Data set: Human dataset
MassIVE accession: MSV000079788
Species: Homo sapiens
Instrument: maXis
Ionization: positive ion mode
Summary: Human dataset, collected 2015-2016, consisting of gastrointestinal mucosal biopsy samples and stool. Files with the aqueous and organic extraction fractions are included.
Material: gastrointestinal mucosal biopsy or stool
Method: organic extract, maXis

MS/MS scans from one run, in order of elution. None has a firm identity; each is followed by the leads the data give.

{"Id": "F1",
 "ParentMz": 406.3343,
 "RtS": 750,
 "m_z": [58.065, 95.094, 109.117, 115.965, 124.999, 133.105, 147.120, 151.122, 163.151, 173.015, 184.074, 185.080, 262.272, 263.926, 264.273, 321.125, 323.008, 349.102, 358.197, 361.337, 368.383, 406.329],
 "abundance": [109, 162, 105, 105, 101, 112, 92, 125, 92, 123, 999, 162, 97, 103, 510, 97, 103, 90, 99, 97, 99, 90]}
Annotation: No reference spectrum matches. No confident formula. Low-mass fragments fit 151.122 C9H15N2+, 58.065 C3H8N+.

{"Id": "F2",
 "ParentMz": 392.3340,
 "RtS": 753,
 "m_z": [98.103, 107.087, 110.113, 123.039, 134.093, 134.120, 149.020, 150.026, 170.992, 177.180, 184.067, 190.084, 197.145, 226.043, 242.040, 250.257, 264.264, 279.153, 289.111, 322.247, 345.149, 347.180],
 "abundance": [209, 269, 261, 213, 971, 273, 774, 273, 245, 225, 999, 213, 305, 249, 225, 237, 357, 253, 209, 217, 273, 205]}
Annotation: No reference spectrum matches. No confident formula. Low-mass fragments fit 107.087 C8H11+.

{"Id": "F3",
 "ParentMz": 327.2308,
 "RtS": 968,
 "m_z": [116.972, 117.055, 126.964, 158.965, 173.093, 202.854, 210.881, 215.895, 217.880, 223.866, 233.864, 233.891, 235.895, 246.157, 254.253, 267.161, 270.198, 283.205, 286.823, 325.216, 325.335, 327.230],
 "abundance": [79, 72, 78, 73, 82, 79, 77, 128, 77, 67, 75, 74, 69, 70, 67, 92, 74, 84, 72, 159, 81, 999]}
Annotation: Ion formula probably C22H31O2+.
